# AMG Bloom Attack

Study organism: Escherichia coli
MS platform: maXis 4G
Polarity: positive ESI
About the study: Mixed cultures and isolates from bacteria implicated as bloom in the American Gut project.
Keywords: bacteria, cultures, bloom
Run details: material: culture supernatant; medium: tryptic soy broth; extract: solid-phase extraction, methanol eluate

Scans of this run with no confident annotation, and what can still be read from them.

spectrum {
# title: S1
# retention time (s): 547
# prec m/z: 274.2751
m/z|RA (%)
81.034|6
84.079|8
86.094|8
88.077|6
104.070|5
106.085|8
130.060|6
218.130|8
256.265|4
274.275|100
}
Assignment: Composition C16H36NO2+; not identified further. This scan alone may not settle the call.

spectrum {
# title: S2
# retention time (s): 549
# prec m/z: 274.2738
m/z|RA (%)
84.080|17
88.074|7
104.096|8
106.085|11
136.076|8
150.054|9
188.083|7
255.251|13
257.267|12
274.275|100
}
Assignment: Composition C16H36NO2+; not identified further.

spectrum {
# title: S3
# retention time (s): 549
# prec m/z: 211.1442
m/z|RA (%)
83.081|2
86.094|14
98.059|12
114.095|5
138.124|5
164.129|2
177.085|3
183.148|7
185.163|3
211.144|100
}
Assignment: Ion C11H19N2O2+, likely [M+H]+ of C11H18N2O2; structure open.

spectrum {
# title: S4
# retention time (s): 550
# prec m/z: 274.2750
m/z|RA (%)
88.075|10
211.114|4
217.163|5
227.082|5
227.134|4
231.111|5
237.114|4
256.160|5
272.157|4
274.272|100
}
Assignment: Best ion formula, uncertain: C16H36NO2+.

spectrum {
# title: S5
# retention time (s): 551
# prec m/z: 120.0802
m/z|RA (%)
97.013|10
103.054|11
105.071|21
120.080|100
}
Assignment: Best ion formula, uncertain: C8H10N+.

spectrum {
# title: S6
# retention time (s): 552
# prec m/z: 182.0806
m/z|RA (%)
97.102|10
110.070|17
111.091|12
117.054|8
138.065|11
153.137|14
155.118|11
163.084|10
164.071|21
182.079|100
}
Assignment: Best ion formula, uncertain: C9H12NO3+. This scan alone may not settle the call.

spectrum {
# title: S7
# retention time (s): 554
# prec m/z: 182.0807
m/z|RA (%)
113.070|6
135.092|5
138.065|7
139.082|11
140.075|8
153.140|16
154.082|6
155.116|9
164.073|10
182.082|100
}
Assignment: Best ion formula, uncertain: C9H12NO3+. This scan alone may not settle the call.

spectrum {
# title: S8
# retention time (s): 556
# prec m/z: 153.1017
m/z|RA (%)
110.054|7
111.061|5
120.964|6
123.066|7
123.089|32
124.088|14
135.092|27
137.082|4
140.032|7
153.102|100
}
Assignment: Composition C8H13N2O+; not identified further. This scan alone may not settle the call.

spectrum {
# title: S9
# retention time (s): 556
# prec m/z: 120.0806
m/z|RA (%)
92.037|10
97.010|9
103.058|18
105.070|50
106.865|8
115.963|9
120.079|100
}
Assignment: Composition C8H10N+; not identified further.

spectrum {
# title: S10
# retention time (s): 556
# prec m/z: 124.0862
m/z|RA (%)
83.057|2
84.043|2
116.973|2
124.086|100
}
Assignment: Composition C6H10N3+; not identified further. This scan alone may not settle the call.

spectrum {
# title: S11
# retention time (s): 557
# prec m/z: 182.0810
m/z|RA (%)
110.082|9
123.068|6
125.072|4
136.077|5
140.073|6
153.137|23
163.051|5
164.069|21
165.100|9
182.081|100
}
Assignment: Ion C9H12NO3+, likely [M+H]+ of C9H11NO3; structure open.

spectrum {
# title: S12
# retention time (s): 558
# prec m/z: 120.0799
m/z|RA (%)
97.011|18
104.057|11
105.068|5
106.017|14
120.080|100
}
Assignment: Composition C8H10N+; not identified further. This scan alone may not settle the call.

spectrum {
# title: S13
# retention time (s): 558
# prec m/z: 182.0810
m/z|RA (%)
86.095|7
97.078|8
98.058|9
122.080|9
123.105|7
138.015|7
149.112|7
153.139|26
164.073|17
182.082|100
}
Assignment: Not annotated.

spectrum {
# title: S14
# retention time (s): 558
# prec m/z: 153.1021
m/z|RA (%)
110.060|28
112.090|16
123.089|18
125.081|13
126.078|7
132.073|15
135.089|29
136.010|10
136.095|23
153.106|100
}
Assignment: Fragments with one fitting formula: 110.060 C6H8NO+.

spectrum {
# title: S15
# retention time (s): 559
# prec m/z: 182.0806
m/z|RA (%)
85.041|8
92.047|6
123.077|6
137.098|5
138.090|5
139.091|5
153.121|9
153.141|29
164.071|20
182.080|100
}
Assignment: Best ion formula, uncertain: C9H12NO3+. This scan alone may not settle the call.

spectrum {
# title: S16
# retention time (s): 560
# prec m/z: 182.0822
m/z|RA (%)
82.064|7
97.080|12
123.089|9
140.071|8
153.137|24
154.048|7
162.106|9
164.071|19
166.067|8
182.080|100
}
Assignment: Best ion formula, uncertain: C9H12NO3+. This scan alone may not settle the call.

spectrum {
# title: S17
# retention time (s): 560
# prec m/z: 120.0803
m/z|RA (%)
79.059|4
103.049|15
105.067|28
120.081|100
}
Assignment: Best ion formula, uncertain: C8H10N+.

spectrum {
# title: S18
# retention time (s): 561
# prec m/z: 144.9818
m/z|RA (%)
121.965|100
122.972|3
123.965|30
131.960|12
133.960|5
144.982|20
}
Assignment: Likely inorganic or metal-containing ion. Estimated probability 0.80.

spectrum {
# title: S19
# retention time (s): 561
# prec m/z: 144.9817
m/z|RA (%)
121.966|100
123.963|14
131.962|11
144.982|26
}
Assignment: Likely inorganic or metal-containing ion. Estimated probability 0.80.

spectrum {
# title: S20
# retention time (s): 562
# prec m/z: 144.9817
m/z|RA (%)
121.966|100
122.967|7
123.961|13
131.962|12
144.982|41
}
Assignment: Likely inorganic or metal-containing ion. Estimated probability 0.80.

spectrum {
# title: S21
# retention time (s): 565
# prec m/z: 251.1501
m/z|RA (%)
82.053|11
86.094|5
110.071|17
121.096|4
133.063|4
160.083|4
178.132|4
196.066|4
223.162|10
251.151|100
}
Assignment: Best ion formula, uncertain: C12H19N4O2+.

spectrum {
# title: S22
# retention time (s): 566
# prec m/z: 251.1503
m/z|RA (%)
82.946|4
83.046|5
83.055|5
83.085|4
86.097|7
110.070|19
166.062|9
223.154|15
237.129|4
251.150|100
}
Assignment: Ion C12H19N4O2+, likely [M+H]+ of C12H18N4O2; structure open.

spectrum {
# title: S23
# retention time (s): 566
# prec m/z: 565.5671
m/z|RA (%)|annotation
281.298|18|
282.279|95|C18H36NO+
283.281|17|
299.305|38|C18H39N2O+
300.313|15|
309.331|13|
310.311|100|C20H40NO+
311.317|18|
327.337|30|C20H43N2O+
565.568|57|precursor
}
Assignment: [M+H]+ of C36H72N2O2; probably N-[2-(hexadecanoylamino)ethyl]octadecanamide, CCCCCCCCCCCCCCCCCC(=O)NCCNC(=O)CCCCCCCCCCCCCCC or a near isomer. Estimated probability 0.73.
Candidates for C36H72N2O2 [M+H]+, with the chance of each: N-[2-(hexadecanoylamino)ethyl]octadecanamide, CCCCCCCCCCCCCCCCCC(=O)NCCNC(=O)CCCCCCCCCCCCCCC: 0.73 | not listed: 0.27

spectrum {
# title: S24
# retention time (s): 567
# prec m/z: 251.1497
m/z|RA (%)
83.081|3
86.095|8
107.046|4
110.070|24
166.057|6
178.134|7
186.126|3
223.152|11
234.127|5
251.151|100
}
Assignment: Best ion formula, uncertain: C12H19N4O2+. This scan alone may not settle the call.

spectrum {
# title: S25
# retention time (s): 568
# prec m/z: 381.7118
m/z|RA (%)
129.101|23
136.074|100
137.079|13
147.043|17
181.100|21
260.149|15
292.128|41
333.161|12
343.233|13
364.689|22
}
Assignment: Unknown.

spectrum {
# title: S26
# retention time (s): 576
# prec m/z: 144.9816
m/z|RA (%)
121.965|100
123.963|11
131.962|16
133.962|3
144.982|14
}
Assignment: Likely inorganic or metal-containing ion. Estimated probability 0.80.

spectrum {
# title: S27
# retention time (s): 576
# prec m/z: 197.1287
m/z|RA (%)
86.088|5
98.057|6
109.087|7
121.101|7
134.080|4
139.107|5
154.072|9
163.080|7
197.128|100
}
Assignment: Composition C10H17N2O2+; not identified further. This scan alone may not settle the call.

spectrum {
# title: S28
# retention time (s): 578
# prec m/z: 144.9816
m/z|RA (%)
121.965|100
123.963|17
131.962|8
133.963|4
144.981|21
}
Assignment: Likely inorganic or metal-containing ion. Estimated probability 0.80.

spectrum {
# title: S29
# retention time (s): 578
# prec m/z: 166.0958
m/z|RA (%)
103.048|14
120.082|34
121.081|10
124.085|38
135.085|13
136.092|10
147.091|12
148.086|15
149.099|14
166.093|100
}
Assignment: Losses from the precursor: H2O to 148.086, C2H2O to 124.085. Fragments with one fitting formula: 148.086 C8H10N3+.

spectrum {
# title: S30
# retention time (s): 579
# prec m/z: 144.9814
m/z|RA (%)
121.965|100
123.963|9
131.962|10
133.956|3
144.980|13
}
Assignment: Likely inorganic or metal-containing ion. Estimated probability 0.80.

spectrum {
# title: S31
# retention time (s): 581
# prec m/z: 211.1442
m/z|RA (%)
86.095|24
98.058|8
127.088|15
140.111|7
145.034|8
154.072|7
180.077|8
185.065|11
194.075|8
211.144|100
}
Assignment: Ion C11H19N2O2+, likely [M+H]+ of C11H18N2O2; structure open.

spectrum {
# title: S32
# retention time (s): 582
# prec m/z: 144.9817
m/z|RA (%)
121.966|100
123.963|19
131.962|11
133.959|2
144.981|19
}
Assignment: Likely inorganic or metal-containing ion. Estimated probability 0.80.

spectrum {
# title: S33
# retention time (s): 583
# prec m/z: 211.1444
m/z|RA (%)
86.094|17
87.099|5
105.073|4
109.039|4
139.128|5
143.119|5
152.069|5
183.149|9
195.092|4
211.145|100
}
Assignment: Composition C11H19N2O2+; not identified further. This scan alone may not settle the call.

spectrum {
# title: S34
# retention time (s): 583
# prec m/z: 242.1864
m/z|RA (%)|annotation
84.081|14|C5H10N+
86.091|12|
113.109|11|
129.102|15|C6H13N2O+
141.101|24|C7H13N2O+
181.100|13|
197.163|14|C11H21N2O+
225.064|12|
225.158|38|C12H21N2O2+
242.185|100|precursor
}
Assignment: Ion C12H24N3O2+, likely [M+H]+ of C12H23N3O2; structure open. Estimated probability 0.76.
Candidates, with the chance of each: 3-(4-aminobutyl)-6-(2-methylpropyl)piperazine-2,5-dione, CC(C)CC1NC(=O)C(CCCCN)NC1=O as [M+H]+: 0.35 | H-Lys-Leu-OH, CC(C)CC(NC(=O)C(N)CCCCN)C(=O)O as [M+H-H2O]+: 0.05 | Lysyl-Isoleucine, CCC(C)C(NC(=O)C(N)CCCCN)C(=O)O as [M+H-H2O]+: 0.04 | 3-(4-aminobutyl)-6-[(2S)-butan-2-yl]piperazine-2,5-dione, CCC(C)C1NC(=O)C(CCCCN)NC1=O as [M+H]+ (in silico): 0.03 | 2-[(3S)-3-amino-2-oxoazepan-1-yl]-N-butylacetamide, CCCCNC(=O)CN1CCCCC(N)C1=O as [M+H]+: 0.03 | not listed: 0.50
